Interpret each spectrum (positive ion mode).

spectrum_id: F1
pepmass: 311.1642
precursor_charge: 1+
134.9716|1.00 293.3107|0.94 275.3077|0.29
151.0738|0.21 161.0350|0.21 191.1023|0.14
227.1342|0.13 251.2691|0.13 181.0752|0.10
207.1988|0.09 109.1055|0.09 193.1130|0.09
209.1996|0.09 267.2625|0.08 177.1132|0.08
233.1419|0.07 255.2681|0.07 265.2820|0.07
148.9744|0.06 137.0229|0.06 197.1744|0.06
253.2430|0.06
The ion is C20H23O3+. A better scan would help confirm this. Much of the strong signal is not assigned to this ion. Retention time: 1232 s.

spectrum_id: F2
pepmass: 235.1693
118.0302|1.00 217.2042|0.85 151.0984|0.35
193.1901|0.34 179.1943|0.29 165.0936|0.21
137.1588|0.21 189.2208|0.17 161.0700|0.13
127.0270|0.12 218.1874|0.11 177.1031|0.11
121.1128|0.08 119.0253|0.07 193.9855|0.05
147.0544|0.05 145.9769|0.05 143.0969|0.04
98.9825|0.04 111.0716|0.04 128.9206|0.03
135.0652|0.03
Best ion formula, uncertain: C15H23O2+. A better scan would help confirm this. Much of the strong signal is not assigned to this ion. Retention time: 1237 s.

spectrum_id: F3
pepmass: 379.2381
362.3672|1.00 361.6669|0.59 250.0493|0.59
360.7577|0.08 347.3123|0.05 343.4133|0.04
The ion is C24H31N2O2+. A better scan would help confirm this. Much of the strong signal is not assigned to this ion. Retention time: 1238 s.

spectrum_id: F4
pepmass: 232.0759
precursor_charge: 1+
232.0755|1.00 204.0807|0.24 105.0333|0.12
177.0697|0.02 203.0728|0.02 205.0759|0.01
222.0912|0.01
Losses from the precursor: CO to 204.0807. Assigned ions: 204.0807 C15H10N+, 105.0333 C7H5O+. [M+H-H2O]+ of C16H11NO2; a weak lead is 2-Cyano-3,3-diphenylacrylic acid, N#CC(C(=O)O)=C(c1ccccc1)c1ccccc1 or something close to it. Confidence 0.62. Retention time: 1238 s.
Candidates for C16H11NO2 [M+H-H2O]+, with the chance of each: 2-Cyano-3,3-diphenylacrylic acid, N#CC(C(=O)O)=C(c1ccccc1)c1ccccc1: 0.40; not listed: 0.60

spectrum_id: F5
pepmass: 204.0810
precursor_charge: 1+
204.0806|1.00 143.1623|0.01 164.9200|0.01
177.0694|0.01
Losses from the precursor: HCN to 177.0694. Best ion formula, uncertain: C15H10N+. A better scan would help confirm this. Retention time: 1242 s.

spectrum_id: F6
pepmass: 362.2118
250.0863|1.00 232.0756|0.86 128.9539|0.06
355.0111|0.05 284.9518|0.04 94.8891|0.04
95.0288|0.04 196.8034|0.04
Peaks explained: 250.0863 C16H12NO2+, 232.0756 C16H10NO+. Tentatively Octocrylene, CCCCC(CC)COC(=O)C(C#N)=C(c1ccccc1)c1ccccc1 (C24H27NO2, [M+H]+). Confidence 0.62. Retention time: 1243 s.
Candidates for C24H27NO2 [M+H]+, with the chance of each: Octocrylene, CCCCC(CC)COC(=O)C(C#N)=C(c1ccccc1)c1ccccc1: 0.62; not listed: 0.38

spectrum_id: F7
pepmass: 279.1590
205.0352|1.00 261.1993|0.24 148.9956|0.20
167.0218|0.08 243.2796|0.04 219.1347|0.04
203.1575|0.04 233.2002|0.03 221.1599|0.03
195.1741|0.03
The ion is C16H23O4+. A better scan would help confirm this. Much of the strong signal is not assigned to this ion. Retention time: 1252 s.

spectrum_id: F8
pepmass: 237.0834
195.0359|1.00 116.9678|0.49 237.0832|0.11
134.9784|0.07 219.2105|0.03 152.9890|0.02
Reads as calcium adduct ion (CaC8H21O3S+). Confidence 0.93. Retention time: 1255 s.

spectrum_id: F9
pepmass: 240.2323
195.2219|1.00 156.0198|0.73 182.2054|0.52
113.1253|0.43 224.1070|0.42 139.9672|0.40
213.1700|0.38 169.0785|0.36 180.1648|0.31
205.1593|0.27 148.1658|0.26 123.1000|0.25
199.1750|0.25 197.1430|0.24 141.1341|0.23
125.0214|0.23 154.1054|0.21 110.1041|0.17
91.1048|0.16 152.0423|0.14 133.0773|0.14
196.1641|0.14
Best ion formula, uncertain: C15H30NO+. Much of the strong signal is not assigned to this ion. Retention time: 1257 s.

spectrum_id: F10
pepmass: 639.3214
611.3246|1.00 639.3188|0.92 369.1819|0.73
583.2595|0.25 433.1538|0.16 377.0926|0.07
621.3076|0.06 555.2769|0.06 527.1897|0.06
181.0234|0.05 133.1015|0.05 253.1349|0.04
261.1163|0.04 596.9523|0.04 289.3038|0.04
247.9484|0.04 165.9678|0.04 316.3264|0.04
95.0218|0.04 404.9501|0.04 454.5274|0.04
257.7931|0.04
Losses from the precursor: CO to 611.3246, C4H8 to 583.2595. Retention time: 1258 s.

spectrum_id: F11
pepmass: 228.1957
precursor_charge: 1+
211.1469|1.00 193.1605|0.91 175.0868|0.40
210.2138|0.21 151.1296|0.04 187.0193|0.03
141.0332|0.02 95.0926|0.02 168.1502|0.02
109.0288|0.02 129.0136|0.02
Best ion formula, uncertain: C13H26NO2+. Much of the strong signal is not assigned to this ion. Retention time: 1273 s.

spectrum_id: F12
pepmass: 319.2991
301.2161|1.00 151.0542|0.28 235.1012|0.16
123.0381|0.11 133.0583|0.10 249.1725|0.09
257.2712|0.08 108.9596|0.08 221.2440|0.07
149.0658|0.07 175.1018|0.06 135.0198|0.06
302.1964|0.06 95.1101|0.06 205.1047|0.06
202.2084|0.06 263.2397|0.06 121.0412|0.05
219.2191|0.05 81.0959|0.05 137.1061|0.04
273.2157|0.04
The ion is C22H39O+. A better scan would help confirm this. Much of the strong signal is not assigned to this ion. Retention time: 1274 s.

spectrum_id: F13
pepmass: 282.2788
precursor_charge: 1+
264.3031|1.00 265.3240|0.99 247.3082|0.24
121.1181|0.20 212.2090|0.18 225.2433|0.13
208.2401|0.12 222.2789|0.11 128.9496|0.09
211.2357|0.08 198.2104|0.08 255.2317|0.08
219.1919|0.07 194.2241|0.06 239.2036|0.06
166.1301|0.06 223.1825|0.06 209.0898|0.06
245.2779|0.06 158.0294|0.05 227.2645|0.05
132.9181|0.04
Best ion formula, uncertain: C18H36NO+. Much of the strong signal is not assigned to this ion. Retention time: 1276 s.

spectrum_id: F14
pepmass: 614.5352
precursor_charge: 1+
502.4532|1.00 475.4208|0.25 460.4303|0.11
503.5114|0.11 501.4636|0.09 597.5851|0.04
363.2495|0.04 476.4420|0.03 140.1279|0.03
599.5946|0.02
Best ion formula, uncertain: C36H72NO6+. A better scan would help confirm this. Much of the strong signal is not assigned to this ion. Retention time: 1280 s.

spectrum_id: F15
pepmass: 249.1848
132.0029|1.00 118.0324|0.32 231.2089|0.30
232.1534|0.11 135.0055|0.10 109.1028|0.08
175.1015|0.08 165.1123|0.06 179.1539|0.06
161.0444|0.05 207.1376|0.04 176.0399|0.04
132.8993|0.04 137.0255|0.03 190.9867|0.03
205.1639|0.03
The ion is C16H25O2+. A better scan would help confirm this. Much of the strong signal is not assigned to this ion. Retention time: 1283 s.

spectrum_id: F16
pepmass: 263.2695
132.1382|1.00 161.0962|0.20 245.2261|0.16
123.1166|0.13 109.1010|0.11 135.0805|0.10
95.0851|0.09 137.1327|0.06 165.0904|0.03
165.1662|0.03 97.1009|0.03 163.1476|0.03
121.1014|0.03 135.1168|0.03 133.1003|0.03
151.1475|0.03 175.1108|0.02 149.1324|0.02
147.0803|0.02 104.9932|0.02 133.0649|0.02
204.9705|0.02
Best ion formula, uncertain: C14H35N2O2+. A better scan would help confirm this. Confidence 0.72. Retention time: 1284 s.

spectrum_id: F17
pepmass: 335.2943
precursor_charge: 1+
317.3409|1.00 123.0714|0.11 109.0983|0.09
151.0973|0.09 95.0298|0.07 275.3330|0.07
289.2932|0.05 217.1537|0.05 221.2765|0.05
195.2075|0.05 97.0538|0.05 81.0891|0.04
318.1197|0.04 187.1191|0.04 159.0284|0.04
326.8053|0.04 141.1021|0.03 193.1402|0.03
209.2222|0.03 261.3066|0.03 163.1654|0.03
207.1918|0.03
The ion is C22H39O2+. A better scan would help confirm this. Much of the strong signal is not assigned to this ion. Retention time: 1289 s.

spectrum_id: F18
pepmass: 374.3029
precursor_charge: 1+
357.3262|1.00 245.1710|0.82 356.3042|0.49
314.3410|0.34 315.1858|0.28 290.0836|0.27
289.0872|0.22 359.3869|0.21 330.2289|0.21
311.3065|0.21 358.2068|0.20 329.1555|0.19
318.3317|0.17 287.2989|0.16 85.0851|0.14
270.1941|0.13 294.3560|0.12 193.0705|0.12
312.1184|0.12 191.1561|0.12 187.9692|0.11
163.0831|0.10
Best ion formula, uncertain: C22H41NNaO2+. This ion alone may not settle the call. Retention time: 1291 s.

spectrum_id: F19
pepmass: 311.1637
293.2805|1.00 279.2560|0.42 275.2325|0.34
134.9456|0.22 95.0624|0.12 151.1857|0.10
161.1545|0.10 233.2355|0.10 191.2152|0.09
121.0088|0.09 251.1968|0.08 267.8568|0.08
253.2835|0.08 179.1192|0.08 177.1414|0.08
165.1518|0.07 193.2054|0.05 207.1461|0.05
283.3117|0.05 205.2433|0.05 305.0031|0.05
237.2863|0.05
The ion is C20H23O3+. A better scan would help confirm this. Much of the strong signal is not assigned to this ion. Retention time: 1294 s.

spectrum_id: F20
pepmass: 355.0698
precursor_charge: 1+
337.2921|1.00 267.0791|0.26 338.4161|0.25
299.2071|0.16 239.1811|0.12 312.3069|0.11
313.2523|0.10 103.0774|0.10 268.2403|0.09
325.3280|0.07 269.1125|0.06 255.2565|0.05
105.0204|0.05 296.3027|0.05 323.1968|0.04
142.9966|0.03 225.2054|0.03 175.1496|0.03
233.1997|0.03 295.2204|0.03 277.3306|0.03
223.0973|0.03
Reads as siloxane background ion. A better scan would help confirm this. Confidence 0.93. Retention time: 1295 s.

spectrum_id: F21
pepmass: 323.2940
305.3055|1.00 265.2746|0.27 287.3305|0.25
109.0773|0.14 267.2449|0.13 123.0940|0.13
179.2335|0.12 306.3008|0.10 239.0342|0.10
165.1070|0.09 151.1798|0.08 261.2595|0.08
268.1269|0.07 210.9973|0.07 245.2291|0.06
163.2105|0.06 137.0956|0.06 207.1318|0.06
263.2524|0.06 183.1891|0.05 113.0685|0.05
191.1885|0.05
The ion is C21H39O2+. A better scan would help confirm this. Much of the strong signal is not assigned to this ion. Retention time: 1304 s.

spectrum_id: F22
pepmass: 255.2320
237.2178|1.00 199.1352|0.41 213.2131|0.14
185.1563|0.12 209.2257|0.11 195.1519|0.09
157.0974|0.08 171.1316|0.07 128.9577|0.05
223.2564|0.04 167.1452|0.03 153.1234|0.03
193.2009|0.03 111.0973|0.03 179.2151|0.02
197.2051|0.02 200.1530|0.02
Losses from the precursor: CH2O2 to 209.2257. Best ion formula, uncertain: C16H31O2+. Retention time: 1307 s.

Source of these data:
Source: Homo sapiens
Acquired on: LTQ Orbitrap Velos
Treatment: mock infection (no virus)
Method: lipidomics LC-MS/MS, positive mode, HSS T3, LTQ Orbitrap Velos
Material: primary lung fibroblasts
Time: 24 h
Title: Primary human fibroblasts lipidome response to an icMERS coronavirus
